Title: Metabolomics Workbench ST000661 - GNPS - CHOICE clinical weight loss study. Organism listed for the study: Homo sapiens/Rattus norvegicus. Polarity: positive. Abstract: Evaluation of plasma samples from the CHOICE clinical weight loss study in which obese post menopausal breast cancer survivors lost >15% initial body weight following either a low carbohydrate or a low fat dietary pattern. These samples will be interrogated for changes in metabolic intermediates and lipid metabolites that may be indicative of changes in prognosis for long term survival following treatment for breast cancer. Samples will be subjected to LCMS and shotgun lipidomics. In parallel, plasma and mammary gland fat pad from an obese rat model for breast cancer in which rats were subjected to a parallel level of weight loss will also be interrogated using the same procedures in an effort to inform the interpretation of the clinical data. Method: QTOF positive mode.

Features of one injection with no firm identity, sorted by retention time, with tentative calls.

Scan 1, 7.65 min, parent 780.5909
307.298 <0.01>
388.066 <0.01>
389.304 <0.39> [C25H41O3+]
392.292 <0.17> [C20H43NO4P+]
512.316 <0.02> [C27H47NO6P+]
639.572 <0.10> [C43H75O3+]
721.484 <0.01>
780.590 <1.00> [C45H83NO7P+ precursor]
Call: Tentatively the lipid PE O-40:5 (C45H82NO7P, [M+H]+).

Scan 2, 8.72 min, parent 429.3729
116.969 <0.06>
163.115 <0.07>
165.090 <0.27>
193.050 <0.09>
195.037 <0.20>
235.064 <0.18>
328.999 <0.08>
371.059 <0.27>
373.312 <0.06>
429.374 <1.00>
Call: Ion formula probably C29H49O2+. This scan alone may not settle the call.

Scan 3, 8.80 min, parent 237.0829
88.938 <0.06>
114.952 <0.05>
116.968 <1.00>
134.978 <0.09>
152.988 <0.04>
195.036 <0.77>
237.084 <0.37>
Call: Probably not a sample metabolite as such: calcium adduct ion, CaC8H21O3S+.

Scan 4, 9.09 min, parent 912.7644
575.503 <0.40> [C37H67O4+]
597.486 <0.05> [C39H65O4+]
599.498 <0.06>
615.500 <0.10> [C39H67O5+]
718.668 <0.04> [C46H88NO4+]
824.633 <0.03>
877.732 <0.23> [C57H97O6+ (loss of H2O + NH3)]
893.739 <0.03>
895.743 <0.06> [C57H99O7+ (loss of NH3)]
912.762 <1.00> [C57H102NO7+ precursor]
Call: Ion formula probably C57H102NO7+. This ion alone may not settle the call.

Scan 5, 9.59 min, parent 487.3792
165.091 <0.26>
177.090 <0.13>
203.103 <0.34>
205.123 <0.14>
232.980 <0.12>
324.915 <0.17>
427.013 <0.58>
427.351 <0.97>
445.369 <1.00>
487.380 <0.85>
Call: The ion is C31H51O4+. This scan alone may not settle the call.

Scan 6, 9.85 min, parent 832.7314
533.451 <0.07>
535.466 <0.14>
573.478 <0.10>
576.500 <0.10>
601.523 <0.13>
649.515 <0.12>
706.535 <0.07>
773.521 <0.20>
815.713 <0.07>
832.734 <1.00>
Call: Ion formula probably C52H96NO6+. What was isolated is the M+2 isotope of that ion.

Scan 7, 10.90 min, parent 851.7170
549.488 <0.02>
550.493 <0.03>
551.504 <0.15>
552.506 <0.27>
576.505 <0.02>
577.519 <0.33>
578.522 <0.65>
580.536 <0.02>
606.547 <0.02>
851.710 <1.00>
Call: Ion formula probably C53H96NaO6+.

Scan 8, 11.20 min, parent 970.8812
287.234 <0.02>
585.492 <0.02> [C38H65O4+]
599.521 <0.04>
649.615 <0.20> [C42H81O4+]
671.601 <0.03> [C44H79O4+]
885.816 <0.03> [C57H107NO5+•]
895.775 <0.03>
895.821 <0.11>
953.846 <0.03>
970.882 <1.00> [C62H116NO6+ precursor]
Call: Ion formula probably C62H116NO6+.
